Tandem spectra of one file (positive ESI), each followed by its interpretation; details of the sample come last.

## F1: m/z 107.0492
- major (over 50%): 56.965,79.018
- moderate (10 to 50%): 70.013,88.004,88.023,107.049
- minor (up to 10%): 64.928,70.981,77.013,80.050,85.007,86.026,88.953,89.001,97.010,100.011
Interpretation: Best ion formula, uncertain: C7H7O+. Some main peaks are unassigned, so the spectrum may be mixed. Retention time: 0.3 min.

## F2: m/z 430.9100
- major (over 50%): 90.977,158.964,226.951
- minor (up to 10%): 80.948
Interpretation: Reads as inorganic or metal-containing ion. Confidence 0.80. Retention time: 0.3 min.

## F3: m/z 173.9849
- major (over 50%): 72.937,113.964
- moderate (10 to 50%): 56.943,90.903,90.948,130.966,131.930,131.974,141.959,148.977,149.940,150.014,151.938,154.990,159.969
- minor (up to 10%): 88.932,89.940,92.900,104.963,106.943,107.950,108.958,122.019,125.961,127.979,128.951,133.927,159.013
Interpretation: Reads as inorganic or metal-containing ion. Confidence 0.80. Retention time: 0.3 min.

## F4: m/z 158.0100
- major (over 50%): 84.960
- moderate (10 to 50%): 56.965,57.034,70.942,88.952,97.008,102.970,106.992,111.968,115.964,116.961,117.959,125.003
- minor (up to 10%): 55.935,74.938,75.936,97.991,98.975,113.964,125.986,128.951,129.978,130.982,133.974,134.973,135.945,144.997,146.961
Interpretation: Mass differences fit C3H6 to 115.964, C2H6O to 111.968. Retention time: 0.3 min.

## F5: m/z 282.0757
- major (over 50%): 238.086 [C15H12NO2+ loss of CO2],282.076 [C16H12NO4+ (precursor)]
- moderate (10 to 50%): 84.960
- minor (up to 10%): 83.086,210.055 [C13H8NO2+ loss of C3H4O2],210.091 [C14H12NO+ loss of C2O3],239.089,241.069,263.814,264.745
Interpretation: Ion C16H12NO4+, likely [M+H]+ of C16H11NO4; structure open. Confidence 0.79. Retention time: 0.5 min.

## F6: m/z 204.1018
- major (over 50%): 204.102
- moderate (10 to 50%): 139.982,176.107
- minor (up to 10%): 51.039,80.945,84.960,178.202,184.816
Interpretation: Best ion formula, uncertain: C12H14NO2+. Retention time: 0.5 min.

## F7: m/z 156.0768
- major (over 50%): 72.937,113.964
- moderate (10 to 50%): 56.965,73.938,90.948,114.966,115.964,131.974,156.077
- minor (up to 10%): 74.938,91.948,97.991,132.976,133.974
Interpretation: Ion C6H10N3O2+, likely [M+H]+ of C6H9N3O2; structure open. Some main peaks are unassigned, so the spectrum may be mixed. Retention time: 0.7 min.

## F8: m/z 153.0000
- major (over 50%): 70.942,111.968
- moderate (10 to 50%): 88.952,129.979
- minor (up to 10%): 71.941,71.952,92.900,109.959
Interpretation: Reads as inorganic or metal-containing ion. Confidence 0.80. Retention time: 0.7 min.

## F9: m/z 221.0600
- major (over 50%): 186.090 [C10H10N4+•],221.059 [C10H10ClN4+ (precursor)]
- moderate (10 to 50%): 174.985,185.082 [C10H9N4+ loss of HCl]
- minor (up to 10%): 71.927,90.977,95.027,198.002
Interpretation: Best ion formula, uncertain: C10H10ClN4+. The call may need more than this one scan. Confidence 0.59. Retention time: 0.8 min.

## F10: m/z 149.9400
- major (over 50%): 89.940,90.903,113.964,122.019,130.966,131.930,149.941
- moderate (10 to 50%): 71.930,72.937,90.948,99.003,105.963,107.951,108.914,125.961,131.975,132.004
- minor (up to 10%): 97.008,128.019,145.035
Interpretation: Reads as inorganic or metal-containing ion. Confidence 0.80. Retention time: 1.0 min.

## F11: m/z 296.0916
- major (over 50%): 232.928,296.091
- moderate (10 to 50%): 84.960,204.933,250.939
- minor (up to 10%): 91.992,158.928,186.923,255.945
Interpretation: Reads as inorganic or metal-containing ion. Confidence 0.80. Retention time: 2.3 min.

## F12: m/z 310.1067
- major (over 50%): 310.107 [C18H16NO4+ (precursor)]
- moderate (10 to 50%): 238.086 [C15H12NO2+ loss of C3H4O2],282.076 [C16H12NO4+ loss of C2H4]
- minor (up to 10%): 210.055 [C13H8NO2+ loss of C5H8O2],239.089,283.079
Interpretation: Best ion formula, uncertain: C18H16NO4+. Confidence 0.58. Retention time: 2.5 min.

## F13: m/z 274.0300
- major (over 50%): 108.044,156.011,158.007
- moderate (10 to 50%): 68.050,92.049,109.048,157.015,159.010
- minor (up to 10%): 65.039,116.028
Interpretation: Unassigned. Retention time: 2.5 min.

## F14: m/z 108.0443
- major (over 50%): 80.050 [C5H6N+ loss of CO],108.044 [C6H6NO+ (precursor)]
- moderate (10 to 50%): 86.006
Interpretation: Ion C6H6NO+, likely [M+H]+ of C6H5NO; structure open. Confidence 0.75. Retention time: 2.5 min.

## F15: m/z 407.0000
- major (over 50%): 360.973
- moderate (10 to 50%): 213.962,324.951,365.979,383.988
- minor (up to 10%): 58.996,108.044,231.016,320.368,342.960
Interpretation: Reads as inorganic or metal-containing ion. Confidence 0.80. Retention time: 2.6 min.

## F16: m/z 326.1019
- major (over 50%): 326.102 [C18H16NO5+ (precursor)]
- moderate (10 to 50%): 268.060 [C15H10NO4+ loss of C3H6O],282.075 [C16H12NO4+ loss of C2H4O]
- minor (up to 10%): 105.873,126.056 [C6H8NO2+],179.230
Interpretation: Best ion formula, uncertain: C18H16NO5+. Confidence 0.81. Retention time: 2.6 min.

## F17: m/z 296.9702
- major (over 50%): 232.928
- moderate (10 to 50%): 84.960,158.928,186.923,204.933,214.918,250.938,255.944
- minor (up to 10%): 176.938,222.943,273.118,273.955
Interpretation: Reads as inorganic or metal-containing ion. Confidence 0.80. Retention time: 2.6 min.

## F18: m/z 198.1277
- major (over 50%): 91.054 [C7H7+ loss of C7H9N]
- moderate (10 to 50%): 115.964,174.985
- minor (up to 10%): 74.097,74.931,92.058,125.002,181.101 [C14H13+ loss of NH3],198.128 [C14H16N+ (precursor)]
Interpretation: Best ion formula, uncertain: C14H16N+. The call may need more than this one scan. Confidence 0.56. Retention time: 2.7 min.

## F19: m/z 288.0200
- major (over 50%): 156.011 [C6H6NO2S+ loss of C4H5ClN2O]
- moderate (10 to 50%): 68.050 [C4H6N+],108.044 [C6H6NO+ loss of C4H5ClN2O2S],157.015,158.007
- minor (up to 10%): 92.049 [C6H6N+ loss of C4H5ClN2O3S],109.048,132.014
Interpretation: [M+H]+ of C10H10ClN3O3S; best candidate, uncertain: Cc1onc(NS(=O)(=O)c2ccc(N)cc2)c1Cl. Confidence 0.67. Retention time: 2.9 min.
Ranked candidates for C10H10ClN3O3S [M+H]+: 0.67 Cc1onc(NS(=O)(=O)c2ccc(N)cc2)c1Cl; 0.33 something else

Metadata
Species: Mus musculus
Mass spectrometer: Q Exactive
Preparation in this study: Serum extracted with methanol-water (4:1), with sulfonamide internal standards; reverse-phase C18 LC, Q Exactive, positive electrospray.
Strain: C57BL/6N
Extract: methanol-water (4:1)
Material: serum
Method: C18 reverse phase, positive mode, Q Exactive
Study: ONR Primary - plasma
